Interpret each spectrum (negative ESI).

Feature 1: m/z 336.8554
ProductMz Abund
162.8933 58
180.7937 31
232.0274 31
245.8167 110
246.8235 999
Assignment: Reads as inorganic or metal-containing ion. Confidence 0.80. It comes off at 24.1 min. CE 21.5.

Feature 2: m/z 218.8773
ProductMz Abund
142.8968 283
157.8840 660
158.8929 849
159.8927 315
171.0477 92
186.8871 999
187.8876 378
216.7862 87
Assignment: Reads as inorganic or metal-containing ion. Confidence 0.80. It comes off at 24.1 min. CE 21.5.

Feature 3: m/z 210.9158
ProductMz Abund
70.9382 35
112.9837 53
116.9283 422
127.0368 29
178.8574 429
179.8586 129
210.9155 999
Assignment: Reads as inorganic or metal-containing ion. Confidence 0.80. It comes off at 24.1 min. CE 21.5.

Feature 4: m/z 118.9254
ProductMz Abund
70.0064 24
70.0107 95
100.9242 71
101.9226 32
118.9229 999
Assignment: Reads as inorganic or metal-containing ion. Confidence 0.80. It comes off at 24.1 min. CE 21.5.

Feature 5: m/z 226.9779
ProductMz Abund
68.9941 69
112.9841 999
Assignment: Reads as inorganic or metal-containing ion. A better scan would help confirm this. Confidence 0.78. It comes off at 24.2 min. CE 21.5.

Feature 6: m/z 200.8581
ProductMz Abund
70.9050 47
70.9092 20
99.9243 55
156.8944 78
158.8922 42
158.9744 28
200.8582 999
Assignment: Reads as inorganic or metal-containing ion. Confidence 0.80. It comes off at 24.2 min. CE 21.5.

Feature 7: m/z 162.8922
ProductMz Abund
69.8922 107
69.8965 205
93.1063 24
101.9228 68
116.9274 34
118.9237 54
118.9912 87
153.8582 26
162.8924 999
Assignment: Reads as inorganic or metal-containing ion. A better scan would help confirm this. Confidence 0.78. It comes off at 24.2 min. CE 21.5.

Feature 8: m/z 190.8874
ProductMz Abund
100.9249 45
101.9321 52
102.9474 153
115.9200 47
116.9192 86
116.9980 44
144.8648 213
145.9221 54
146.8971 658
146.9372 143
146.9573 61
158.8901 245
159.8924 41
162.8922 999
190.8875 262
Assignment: Reads as inorganic or metal-containing ion. Confidence 0.80. The spectrum may be mixed. It comes off at 24.2 min. CE 21.5.

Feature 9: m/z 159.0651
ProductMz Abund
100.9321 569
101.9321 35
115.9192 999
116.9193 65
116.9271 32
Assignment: Reads as inorganic or metal-containing ion. Confidence 0.80. The spectrum may be mixed. It comes off at 24.2 min. CE 21.5.

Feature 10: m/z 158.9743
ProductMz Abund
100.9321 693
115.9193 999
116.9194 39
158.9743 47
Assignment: Reads as inorganic or metal-containing ion. Confidence 0.80. It comes off at 24.2 min. CE 21.5.

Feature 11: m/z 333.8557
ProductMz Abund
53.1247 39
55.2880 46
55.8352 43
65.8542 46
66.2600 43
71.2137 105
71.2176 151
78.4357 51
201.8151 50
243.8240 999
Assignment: Reads as inorganic or metal-containing ion. A better scan would help confirm this. Confidence 0.78. It comes off at 24.2 min. CE 21.5.

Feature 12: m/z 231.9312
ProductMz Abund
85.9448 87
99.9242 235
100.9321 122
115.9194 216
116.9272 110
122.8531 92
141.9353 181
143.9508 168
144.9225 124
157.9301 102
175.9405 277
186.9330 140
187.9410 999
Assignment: Reads as inorganic or metal-containing ion. Confidence 0.80. It comes off at 24.2 min. CE 21.5.

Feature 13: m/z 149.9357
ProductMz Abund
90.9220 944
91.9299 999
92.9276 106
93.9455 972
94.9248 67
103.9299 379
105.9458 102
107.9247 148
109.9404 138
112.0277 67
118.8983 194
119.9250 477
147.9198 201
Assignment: Reads as inorganic or metal-containing ion. Confidence 0.80. It comes off at 24.2 min. CE 21.5.

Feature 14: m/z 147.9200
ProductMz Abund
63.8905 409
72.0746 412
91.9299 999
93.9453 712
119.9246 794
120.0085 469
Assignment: Reads as inorganic or metal-containing ion. A better scan would help confirm this. Confidence 0.78. It comes off at 24.2 min. CE 21.5.

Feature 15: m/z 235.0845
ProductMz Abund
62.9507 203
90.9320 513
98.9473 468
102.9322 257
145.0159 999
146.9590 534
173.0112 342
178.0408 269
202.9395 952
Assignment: Reads as inorganic or metal-containing ion. A better scan would help confirm this. Confidence 0.78. It comes off at 24.2 min. CE 21.5.

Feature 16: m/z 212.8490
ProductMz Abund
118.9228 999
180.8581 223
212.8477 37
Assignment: Reads as inorganic or metal-containing ion. Confidence 0.80. The spectrum may be mixed. It comes off at 24.3 min. CE 21.5.

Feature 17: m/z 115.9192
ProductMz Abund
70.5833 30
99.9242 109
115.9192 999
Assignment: Reads as inorganic or metal-containing ion. A better scan would help confirm this. Confidence 0.78. It comes off at 24.3 min. CE 21.5.

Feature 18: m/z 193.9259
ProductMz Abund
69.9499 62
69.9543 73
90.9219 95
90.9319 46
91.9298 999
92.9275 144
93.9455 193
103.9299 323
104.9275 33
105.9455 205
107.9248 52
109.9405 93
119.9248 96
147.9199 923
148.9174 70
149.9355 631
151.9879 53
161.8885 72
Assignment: Reads as inorganic or metal-containing ion. Confidence 0.80. It comes off at 24.3 min. CE 21.5.

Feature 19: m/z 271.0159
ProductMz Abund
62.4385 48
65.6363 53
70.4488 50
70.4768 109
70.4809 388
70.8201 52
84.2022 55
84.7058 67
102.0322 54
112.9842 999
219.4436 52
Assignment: Reads as inorganic or metal-containing ion. A better scan would help confirm this. Confidence 0.78. It comes off at 24.3 min. CE 21.5.

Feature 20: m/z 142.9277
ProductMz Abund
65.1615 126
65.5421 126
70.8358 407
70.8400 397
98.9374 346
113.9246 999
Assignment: Reads as inorganic or metal-containing ion. A better scan would help confirm this. Confidence 0.78. It comes off at 24.3 min. CE 21.5.

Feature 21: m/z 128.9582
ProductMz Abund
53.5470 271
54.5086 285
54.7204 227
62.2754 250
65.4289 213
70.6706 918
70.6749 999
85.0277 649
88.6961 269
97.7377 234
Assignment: Reads as inorganic or metal-containing ion. A better scan would help confirm this. Confidence 0.78. The spectrum may be mixed. It comes off at 24.3 min. CE 21.5.

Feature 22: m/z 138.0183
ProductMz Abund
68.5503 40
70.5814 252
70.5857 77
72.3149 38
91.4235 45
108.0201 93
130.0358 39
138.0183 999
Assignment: Reads as inorganic or metal-containing ion. A better scan would help confirm this. Confidence 0.78. It comes off at 24.3 min. CE 21.5.

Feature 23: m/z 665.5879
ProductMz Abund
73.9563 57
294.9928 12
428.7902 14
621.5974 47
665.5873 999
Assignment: Reads as inorganic or metal-containing ion. Confidence 0.65. It comes off at 24.4 min. CE 21.5.

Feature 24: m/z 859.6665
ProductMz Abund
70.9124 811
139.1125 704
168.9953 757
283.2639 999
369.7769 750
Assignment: Best ion formula, uncertain: C52H91O9-. Some main peaks are unassigned, so the spectrum may be mixed. It comes off at 24.4 min. CE 21.5.

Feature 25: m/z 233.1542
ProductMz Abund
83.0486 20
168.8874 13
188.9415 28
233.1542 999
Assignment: Reads as inorganic or metal-containing ion. A better scan would help confirm this. Confidence 0.78. It comes off at 24.4 min. CE 21.5.

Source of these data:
Source: Solanum lycopersicum
MS platform: Thermo Q Exactive Plus Orbitrap
Material: roots
Extract: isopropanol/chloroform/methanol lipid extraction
Method: C30 reversed phase, negative mode
Strain: Moneymaker
Treatment: hypoxia (48 h waterlogging)
Run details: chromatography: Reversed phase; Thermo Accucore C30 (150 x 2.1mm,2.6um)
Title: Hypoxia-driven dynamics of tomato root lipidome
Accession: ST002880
